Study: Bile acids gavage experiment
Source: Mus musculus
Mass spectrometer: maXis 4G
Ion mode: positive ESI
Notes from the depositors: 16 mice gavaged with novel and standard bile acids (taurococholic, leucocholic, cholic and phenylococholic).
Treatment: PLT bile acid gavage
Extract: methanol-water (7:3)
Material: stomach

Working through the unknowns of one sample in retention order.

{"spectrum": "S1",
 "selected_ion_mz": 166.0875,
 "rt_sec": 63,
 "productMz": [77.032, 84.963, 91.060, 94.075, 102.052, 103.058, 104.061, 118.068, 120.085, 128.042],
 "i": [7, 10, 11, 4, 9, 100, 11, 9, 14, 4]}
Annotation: Best ion formula, uncertain: C9H12NO2+. Some main peaks are unassigned, so the spectrum may be mixed.

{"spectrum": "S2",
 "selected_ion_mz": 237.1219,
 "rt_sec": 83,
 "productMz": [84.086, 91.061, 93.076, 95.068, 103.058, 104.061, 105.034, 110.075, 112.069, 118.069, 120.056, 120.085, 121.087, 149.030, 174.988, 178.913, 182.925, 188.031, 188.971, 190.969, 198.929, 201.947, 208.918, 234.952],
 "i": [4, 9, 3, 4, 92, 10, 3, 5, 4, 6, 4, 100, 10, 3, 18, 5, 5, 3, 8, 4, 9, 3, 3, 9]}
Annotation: Ion C12H17N2O3+, likely [M+H]+ of C12H16N2O3; structure open. Some main peaks are unassigned, so the spectrum may be mixed.

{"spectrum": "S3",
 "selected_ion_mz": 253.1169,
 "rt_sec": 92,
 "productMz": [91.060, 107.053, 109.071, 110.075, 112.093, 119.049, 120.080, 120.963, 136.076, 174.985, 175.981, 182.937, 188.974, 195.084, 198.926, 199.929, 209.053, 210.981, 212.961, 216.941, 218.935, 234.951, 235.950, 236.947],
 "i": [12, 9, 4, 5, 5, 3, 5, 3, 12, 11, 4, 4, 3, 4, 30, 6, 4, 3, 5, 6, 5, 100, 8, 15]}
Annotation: Best ion formula, uncertain: C12H17N2O4+. Some main peaks are unassigned, so the spectrum may be mixed.

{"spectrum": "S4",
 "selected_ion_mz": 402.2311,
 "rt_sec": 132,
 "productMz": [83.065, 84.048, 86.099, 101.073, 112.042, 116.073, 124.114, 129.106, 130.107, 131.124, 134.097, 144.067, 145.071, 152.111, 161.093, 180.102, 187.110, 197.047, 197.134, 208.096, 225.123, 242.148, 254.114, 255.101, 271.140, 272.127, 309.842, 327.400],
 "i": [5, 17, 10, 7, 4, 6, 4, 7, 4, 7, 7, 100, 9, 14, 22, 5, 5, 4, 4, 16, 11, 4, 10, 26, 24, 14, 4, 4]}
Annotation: Ion C17H32N5O6+, likely [M+H]+ of C17H31N5O6; structure open. Likely class: Polypeptides.
Structure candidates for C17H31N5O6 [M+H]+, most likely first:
  8% CCC(C)C(N)C(=O)NC(CCC(N)=O)C(=O)NC(CCC(N)=O)C(=O)OC (in silico)
  7% COC(=O)C(CCC(N)=O)NC(=O)C(CCC(N)=O)NC(=O)C(N)CC(C)C (in silico)
  85% something else

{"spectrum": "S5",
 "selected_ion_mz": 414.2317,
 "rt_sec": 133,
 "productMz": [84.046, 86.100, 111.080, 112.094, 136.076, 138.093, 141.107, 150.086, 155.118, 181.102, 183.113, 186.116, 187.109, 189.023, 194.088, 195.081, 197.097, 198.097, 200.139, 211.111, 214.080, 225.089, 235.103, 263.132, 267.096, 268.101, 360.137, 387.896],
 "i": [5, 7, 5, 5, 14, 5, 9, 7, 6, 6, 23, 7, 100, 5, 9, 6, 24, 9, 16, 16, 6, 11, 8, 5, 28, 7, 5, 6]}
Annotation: Main product ions: 197.097 C14H13O+, 187.109 C8H15N2O3+. Best ion formula, uncertain: C18H32N5O6+.

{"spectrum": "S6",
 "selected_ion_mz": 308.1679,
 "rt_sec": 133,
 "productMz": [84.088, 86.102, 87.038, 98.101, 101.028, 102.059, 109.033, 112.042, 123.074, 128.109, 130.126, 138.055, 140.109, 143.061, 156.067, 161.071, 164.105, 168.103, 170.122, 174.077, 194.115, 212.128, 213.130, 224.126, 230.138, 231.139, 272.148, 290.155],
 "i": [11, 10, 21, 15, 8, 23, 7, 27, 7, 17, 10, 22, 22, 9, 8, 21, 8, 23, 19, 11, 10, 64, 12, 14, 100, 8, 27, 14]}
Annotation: Precursor loses 2 H2O to 272.148. Ion formula C13H26NO7+; adduct and structure open. This scan alone may not settle the call.

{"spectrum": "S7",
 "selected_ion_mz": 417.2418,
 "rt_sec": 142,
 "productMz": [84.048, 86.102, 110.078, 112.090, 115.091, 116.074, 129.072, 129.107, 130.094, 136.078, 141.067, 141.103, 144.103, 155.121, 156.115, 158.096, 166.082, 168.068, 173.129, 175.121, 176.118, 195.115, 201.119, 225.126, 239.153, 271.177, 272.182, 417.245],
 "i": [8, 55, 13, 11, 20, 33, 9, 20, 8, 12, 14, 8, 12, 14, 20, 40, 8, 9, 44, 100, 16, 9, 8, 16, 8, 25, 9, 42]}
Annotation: Ion C17H33N6O6+, likely [M+H]+ of C17H32N6O6; structure open. This scan alone may not settle the call.
Structure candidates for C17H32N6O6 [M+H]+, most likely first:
  16% CC(C)CC(NC(=O)CCC(N)C(=O)O)C(=O)NC(CCCN=C(N)N)C(=O)O
  4% glutamylleucylarginine, CC(C)CC(NC(=O)C(N)CCC(=O)O)C(=O)NC(CCCN=C(N)N)C(=O)O
  80% something else

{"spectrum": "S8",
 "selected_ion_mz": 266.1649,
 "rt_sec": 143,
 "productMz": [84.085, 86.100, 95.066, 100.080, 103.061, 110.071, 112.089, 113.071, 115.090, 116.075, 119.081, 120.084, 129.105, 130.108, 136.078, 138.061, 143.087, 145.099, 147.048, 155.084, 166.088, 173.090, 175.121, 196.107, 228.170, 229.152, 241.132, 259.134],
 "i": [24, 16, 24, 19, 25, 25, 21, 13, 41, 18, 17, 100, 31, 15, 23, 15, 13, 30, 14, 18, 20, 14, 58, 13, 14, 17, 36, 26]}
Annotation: By mass alone: 119.081 C4H11N2O2+.

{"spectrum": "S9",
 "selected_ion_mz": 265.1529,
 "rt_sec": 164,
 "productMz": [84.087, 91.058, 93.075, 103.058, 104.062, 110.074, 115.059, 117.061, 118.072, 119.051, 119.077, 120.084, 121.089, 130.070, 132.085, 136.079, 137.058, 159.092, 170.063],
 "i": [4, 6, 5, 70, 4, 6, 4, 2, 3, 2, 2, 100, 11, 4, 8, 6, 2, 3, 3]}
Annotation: Ion formula C14H21N2O3+; adduct and structure open. This scan alone may not settle the call. Some main peaks are unassigned, so the spectrum may be mixed.

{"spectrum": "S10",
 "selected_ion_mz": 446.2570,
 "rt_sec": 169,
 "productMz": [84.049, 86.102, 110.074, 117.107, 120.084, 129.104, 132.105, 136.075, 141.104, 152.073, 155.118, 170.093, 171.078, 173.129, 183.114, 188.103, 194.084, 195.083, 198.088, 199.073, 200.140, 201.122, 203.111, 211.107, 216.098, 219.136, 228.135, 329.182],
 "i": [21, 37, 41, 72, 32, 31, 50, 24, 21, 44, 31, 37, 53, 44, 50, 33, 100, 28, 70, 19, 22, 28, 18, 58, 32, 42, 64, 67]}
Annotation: By mass alone: 129.104 C6H13N2O+.

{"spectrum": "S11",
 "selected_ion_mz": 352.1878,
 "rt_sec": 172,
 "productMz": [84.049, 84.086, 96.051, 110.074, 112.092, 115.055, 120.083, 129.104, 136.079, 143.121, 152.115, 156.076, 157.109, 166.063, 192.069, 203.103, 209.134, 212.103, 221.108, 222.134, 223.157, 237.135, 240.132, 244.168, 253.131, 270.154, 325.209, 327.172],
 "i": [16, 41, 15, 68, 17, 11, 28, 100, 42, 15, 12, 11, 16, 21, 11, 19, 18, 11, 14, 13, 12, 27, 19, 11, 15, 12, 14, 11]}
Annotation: Best ion formula, uncertain: C14H30N3O5S+. Another ion of the same compound would help confirm this.

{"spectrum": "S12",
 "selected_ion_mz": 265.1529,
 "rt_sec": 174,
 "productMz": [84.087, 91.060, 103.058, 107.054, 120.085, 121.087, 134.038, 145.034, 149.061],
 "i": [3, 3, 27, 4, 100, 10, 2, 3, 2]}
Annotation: Ion formula C14H21N2O3+; adduct and structure open. This scan alone may not settle the call. Some main peaks are unassigned, so the spectrum may be mixed.

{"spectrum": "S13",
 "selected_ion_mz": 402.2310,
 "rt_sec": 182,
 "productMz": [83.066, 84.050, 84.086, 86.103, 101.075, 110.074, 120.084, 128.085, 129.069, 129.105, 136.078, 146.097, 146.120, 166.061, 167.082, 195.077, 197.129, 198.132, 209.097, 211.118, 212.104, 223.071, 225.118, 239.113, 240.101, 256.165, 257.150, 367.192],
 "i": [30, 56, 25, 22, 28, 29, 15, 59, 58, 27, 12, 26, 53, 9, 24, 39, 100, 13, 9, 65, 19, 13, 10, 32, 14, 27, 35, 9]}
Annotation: By mass alone: 146.097 C10H12N+.

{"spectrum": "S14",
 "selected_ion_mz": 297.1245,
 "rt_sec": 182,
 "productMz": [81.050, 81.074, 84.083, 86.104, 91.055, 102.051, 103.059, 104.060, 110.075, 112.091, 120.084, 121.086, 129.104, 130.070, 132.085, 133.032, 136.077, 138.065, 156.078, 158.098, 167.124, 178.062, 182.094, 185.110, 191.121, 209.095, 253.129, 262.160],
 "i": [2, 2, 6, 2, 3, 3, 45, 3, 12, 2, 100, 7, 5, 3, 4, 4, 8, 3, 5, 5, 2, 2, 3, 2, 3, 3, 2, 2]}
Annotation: [M+H]+ of C14H20N2O3S; a weak lead is H-Phe-Met-OH, CSCCC(NC(=O)C(N)Cc1ccccc1)C(=O)O or something close to it.
Structure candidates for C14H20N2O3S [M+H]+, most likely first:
  65% H-Phe-Met-OH, CSCCC(NC(=O)C(N)Cc1ccccc1)C(=O)O
  35% something else

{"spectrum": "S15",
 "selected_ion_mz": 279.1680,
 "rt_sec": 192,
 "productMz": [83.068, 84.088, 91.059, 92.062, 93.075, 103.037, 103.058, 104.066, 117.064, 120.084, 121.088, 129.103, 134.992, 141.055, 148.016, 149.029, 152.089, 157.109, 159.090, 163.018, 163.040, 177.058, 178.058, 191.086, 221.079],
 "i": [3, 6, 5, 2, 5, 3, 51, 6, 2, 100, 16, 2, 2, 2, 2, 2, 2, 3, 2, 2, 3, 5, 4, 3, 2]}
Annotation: Ion formula C15H23N2O3+; adduct and structure open. This scan alone may not settle the call. Some main peaks are unassigned, so the spectrum may be mixed.
